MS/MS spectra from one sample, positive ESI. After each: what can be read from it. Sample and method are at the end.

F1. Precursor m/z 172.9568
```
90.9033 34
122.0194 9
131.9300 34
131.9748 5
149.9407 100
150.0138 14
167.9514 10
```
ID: Reads as inorganic or metal-containing ion. Retention time: 2.9 min.

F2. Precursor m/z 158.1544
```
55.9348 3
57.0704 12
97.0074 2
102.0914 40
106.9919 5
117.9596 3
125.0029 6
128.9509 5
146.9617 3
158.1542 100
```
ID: Likely formula C9H19NO ([M+H]+, ion C9H20NO+). Retention time: 3.2 min.
Peak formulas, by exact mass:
- 57.0704 = C4H9+
- 102.0914 = C5H12NO+
- 158.1542 = C9H20NO+ precursor
Chance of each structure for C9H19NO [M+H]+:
- 3-methyl-N-(2-methylpropyl)butanamide, CC(C)CNC(=O)CC(C)C 6%
- N-(2-methylpropyl)pentanamide, CCCCC(=O)NCC(C)C 6%
- N,N-dibutylformamide, CCCCN(C=O)CCCC 5%
- something else 83%

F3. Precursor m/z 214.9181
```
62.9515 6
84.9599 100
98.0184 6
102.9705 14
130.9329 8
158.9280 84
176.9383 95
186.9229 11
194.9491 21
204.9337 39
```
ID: Reads as inorganic or metal-containing ion. Retention time: 3.4 min.

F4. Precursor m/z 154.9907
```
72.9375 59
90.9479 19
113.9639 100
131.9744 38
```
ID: Reads as inorganic or metal-containing ion. Retention time: 3.4 min.

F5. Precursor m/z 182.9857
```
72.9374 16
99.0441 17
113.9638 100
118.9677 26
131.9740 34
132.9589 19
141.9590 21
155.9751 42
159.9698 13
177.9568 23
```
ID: Reads as inorganic or metal-containing ion. Retention time: 3.8 min.

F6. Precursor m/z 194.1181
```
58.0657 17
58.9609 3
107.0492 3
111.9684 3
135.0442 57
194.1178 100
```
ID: Tentatively (4-carboxyphenyl)methyl-trimethylazanium, C[N+](C)(C)Cc1ccc(C(=O)O)cc1 (C11H16NO2, [M]+). Retention time: 3.8 min.
Peak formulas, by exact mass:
- 58.0657 = C3H8N+
- 107.0492 = C7H7O+
- 135.0442 = C8H7O2+
- 194.1178 = C11H16NO2+ precursor
Chance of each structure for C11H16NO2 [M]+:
- (4-carboxyphenyl)methyl-trimethylazanium, C[N+](C)(C)Cc1ccc(C(=O)O)cc1 58%
- (3-carboxyphenyl)methyl-trimethylazanium, C[N+](C)(C)Cc1cccc(C(=O)O)c1 6%
- something else 36%

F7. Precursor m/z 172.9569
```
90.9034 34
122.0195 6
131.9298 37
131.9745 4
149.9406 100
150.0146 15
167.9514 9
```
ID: Reads as inorganic or metal-containing ion. Retention time: 3.9 min.

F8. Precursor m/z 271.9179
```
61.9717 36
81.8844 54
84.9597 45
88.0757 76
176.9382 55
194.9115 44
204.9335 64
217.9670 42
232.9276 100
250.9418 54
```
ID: Reads as inorganic or metal-containing ion. Retention time: 4.0 min.

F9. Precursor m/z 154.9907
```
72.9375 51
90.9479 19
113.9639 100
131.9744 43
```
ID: Reads as inorganic or metal-containing ion. Retention time: 4.2 min.

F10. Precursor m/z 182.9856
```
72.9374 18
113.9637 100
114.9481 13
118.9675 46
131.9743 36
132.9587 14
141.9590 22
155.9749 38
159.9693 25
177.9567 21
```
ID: Reads as inorganic or metal-containing ion. Retention time: 4.4 min.

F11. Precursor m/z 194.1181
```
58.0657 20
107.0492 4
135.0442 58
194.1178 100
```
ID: Tentatively (4-carboxyphenyl)methyl-trimethylazanium, C[N+](C)(C)Cc1ccc(C(=O)O)cc1 (C11H16NO2, [M]+). Retention time: 4.6 min.
Peak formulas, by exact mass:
- 58.0657 = C3H8N+
- 107.0492 = C7H7O+
- 135.0442 = C8H7O2+
- 194.1178 = C11H16NO2+ precursor
Chance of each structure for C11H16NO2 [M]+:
- (4-carboxyphenyl)methyl-trimethylazanium, C[N+](C)(C)Cc1ccc(C(=O)O)cc1 58%
- (3-carboxyphenyl)methyl-trimethylazanium, C[N+](C)(C)Cc1cccc(C(=O)O)c1 6%
- something else 36%

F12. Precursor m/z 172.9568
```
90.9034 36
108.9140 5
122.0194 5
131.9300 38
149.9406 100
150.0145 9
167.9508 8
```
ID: Reads as inorganic or metal-containing ion. Retention time: 4.7 min.

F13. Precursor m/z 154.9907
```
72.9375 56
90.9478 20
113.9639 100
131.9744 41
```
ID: Reads as inorganic or metal-containing ion. Retention time: 4.7 min.

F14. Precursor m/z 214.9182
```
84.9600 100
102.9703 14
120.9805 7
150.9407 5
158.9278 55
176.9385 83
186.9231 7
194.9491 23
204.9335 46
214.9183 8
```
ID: Reads as inorganic or metal-containing ion. Retention time: 4.7 min.

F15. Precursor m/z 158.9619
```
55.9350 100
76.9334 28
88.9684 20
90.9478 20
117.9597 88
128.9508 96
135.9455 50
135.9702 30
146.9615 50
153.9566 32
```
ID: Reads as inorganic or metal-containing ion. Retention time: 5.1 min.

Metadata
MS platform: Q Exactive
Study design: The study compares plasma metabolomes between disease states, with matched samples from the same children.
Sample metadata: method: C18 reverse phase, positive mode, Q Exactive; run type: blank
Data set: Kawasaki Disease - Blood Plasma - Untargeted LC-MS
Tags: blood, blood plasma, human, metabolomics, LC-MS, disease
